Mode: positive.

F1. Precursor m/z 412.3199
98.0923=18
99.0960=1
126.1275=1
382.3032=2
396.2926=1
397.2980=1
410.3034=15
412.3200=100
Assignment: The ion is C27H42NO2+. Eluted at 11.8 min.

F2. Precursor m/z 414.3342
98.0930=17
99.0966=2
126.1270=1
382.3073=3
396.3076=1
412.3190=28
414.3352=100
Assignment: C27H44NO2+; most likely C27H43NO2 as [M+H]+. No structure assigned. Eluted at 11.7 min.

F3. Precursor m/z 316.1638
91.0578=7
97.9613=5
104.0585=6
105.0436=5 (C6H5N2+)
112.0636=6
117.0608=8
120.0424=12 (C7H6NO+)
130.0659=33 (C9H8N+)
131.0593=6 (C8H7N2+)
132.0490=17
157.0765=5 (C10H9N2+)
257.0962=6
270.1548=25
271.1512=6
272.1576=8
284.1133=4
296.1079=6
297.1486=6
298.1539=100 (C17H20N3O2+)
299.1455=16
300.1240=14
314.1456=7
Assignment: Best ion formula, uncertain: C17H22N3O3+. Eluted at 10.6 min.

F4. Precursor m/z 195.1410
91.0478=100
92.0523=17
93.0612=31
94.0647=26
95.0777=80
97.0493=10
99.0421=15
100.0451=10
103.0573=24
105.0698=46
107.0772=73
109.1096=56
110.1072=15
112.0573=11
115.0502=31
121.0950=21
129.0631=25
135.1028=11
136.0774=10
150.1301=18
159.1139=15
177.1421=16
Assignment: By mass alone: 121.0950 C4H13N2O2+. Formula: undetermined. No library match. Eluted at 12.1 min.

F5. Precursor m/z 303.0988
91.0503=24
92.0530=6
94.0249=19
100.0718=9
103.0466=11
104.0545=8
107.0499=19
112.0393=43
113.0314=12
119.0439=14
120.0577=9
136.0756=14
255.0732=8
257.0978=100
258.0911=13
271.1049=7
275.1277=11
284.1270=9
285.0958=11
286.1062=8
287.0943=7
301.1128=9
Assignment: By mass alone: 112.0393 C5H6NO2+. Formula: undetermined. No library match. Eluted at 11.7 min.

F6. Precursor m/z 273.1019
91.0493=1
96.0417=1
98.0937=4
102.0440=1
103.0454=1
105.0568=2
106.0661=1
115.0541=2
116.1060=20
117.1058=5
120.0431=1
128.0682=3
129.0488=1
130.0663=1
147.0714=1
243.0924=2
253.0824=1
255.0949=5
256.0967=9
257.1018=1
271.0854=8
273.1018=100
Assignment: Ranked ion formulas (unconfirmed): C15H14FN2O2+ 0.64. Top candidate: [M+H]+ of C15H13FN2O2. Assuming C15H14FN2O2+: fragment formulas: 243.0924 C14H12FN2O+, 130.0663 C6H9FNO+, 128.0682 C6H10NO2+, 120.0431 C7H6NO+, 91.0493 C2H7N2O2+. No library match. Eluted at 11.2 min.

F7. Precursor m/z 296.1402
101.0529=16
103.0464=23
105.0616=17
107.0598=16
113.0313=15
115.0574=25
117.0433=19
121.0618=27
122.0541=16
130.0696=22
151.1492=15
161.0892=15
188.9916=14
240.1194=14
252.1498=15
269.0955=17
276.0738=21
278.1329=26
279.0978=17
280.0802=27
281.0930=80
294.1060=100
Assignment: Precursor loses CO2 to 252.1498. By mass alone: 151.1492 C11H19+. Formula: undetermined. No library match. Eluted at 10.7 min.

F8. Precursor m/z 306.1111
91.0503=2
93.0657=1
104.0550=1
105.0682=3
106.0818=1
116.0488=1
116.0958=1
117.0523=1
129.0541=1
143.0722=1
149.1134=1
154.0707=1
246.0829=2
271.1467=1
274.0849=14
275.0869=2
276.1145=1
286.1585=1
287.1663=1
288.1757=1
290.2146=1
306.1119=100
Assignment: Precursor loses CH4O to 274.0849. By mass alone: 117.0523 C5H9O3+. Formula: undetermined. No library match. Eluted at 11.1 min.

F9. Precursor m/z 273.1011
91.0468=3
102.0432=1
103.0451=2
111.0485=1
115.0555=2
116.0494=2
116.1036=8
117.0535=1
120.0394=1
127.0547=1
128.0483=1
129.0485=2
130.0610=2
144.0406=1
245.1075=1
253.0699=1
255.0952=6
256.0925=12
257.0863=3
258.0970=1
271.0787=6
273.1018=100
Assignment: By mass alone: 117.0535 C5H9O3+, 116.0494 C8H6N+. Formula: undetermined. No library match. Eluted at 10.5 min.

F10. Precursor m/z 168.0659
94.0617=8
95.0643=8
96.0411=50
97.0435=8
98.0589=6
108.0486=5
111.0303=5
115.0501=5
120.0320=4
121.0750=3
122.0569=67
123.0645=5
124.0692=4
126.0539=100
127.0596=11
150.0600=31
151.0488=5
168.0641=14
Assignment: Best ion formula, uncertain: C8H10NO3+. Eluted at 12.0 min.

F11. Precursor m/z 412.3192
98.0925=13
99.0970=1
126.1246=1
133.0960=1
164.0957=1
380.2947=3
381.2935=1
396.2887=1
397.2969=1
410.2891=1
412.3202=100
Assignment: The ion is C27H42NO2+. Eluted at 11.2 min.

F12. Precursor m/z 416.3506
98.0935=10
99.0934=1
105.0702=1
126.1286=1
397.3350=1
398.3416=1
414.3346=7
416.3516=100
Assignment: The ion is C27H46NO2+. Eluted at 11.0 min.

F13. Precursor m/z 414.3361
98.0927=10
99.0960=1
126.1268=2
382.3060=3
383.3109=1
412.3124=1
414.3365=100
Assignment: C27H44NO2+; most likely C27H43NO2 as [M+H]+. No structure assigned. Eluted at 10.9 min.

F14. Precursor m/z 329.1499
91.0492=18 (C2H7N2O2+)
94.0713=10
103.0564=10
105.0681=100 (C8H9+)
106.0683=38
107.0555=20
115.0588=15
118.0620=9
120.0391=24
121.0655=34 (C8H9O+)
132.0432=10 (C8H6NO+)
133.0668=46
151.0776=8
270.1148=46
271.1480=17
282.1479=9
285.1198=18 (C16H17N2O3+)
297.1364=9
309.2134=9
311.1360=80 (C18H19N2O3+)
311.2492=10
312.1288=13
Assignment: Best ion formula, uncertain: C18H21N2O4+. Eluted at 11.9 min.

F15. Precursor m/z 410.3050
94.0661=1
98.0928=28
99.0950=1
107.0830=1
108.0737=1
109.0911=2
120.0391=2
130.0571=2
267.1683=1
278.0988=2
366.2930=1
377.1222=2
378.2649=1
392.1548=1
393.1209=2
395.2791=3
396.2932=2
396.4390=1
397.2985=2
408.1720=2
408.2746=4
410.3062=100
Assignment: The ion is C27H40NO2+. This scan alone may not settle the call. Eluted at 11.8 min.

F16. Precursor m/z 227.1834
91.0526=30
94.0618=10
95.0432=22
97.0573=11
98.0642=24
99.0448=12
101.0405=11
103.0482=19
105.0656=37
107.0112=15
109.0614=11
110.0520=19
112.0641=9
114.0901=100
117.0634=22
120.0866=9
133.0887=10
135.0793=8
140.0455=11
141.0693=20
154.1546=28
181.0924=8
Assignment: Formula: undetermined. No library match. Eluted at 11.3 min.

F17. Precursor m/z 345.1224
103.0473=3
255.0981=8
256.1015=11
257.1050=4
268.0974=4 (C16H14NO3+)
269.0888=3 (C15H13N2O3+)
270.0738=5
271.0918=9
272.0981=4
273.1055=3
282.1122=4
283.0909=3
284.0932=27
285.1002=60 (C19H13N2O+)
286.1089=9
297.1041=3 (C20H13N2O+)
299.1160=15 (C20H15N2O+)
300.1098=5
301.1335=5 (C20H17N2O+)
327.1113=30 (C21H15N2O2+)
328.1131=11
345.1226=100 (C21H17N2O3+ (precursor))
Assignment: C21H17N2O3+; most likely C21H16N2O3 as [M+H]+. No structure assigned. Eluted at 10.5 min.

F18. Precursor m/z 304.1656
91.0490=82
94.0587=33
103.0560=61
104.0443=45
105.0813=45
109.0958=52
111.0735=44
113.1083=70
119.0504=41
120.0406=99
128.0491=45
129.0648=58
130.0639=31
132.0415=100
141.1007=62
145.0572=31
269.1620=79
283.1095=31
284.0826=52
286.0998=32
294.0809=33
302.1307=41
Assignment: By mass alone: 113.1083 C6H13N2+. Ranked ion formulas (unconfirmed): C16H22N3O3+ 0.19. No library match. Eluted at 11.4 min.

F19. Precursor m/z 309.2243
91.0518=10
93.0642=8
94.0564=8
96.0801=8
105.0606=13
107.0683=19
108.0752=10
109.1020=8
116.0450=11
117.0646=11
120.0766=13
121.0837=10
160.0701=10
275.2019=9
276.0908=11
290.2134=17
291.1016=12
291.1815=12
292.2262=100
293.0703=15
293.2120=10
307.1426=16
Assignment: By mass alone: 121.0837 C5H13O3+, 109.1020 C8H13+, 107.0683 C4H11O3+. Formula: undetermined. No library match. Eluted at 11.0 min.

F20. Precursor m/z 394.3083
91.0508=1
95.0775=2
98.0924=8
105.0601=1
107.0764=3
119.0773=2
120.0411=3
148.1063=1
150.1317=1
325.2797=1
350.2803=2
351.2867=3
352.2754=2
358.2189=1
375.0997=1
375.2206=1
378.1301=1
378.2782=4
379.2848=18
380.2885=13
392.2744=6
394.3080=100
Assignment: Best ion formula, uncertain: C27H40NO+. This scan alone may not settle the call. Eluted at 12.0 min.

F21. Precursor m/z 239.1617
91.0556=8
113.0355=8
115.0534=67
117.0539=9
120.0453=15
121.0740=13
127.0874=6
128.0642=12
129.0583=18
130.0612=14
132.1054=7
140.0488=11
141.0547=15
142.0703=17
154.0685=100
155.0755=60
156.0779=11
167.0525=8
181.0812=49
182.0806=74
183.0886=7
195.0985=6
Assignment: By mass alone: 117.0539 C5H9O3+. Formula: undetermined. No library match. Eluted at 11.3 min.

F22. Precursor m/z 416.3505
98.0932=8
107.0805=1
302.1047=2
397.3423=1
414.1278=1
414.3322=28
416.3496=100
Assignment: Ranked ion formulas (unconfirmed): C27H46NO2+ 0.18. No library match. Eluted at 12.1 min.

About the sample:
Organism: Bacteria (unidentified marine isolate)
MS platform: micrOTOF-Q II
Study design: Marine bacteria isolates were grown in A1 liquid medium and extracted with ethyl acetate for molecular networking. Isolates are annotated with insecticidal and cytotoxic activity and origin.
Insecticidal activity class: C
Extract: ethyl acetate
Method: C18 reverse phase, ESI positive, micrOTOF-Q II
Medium: A1 liquid medium
Material: bacterial culture extract
Data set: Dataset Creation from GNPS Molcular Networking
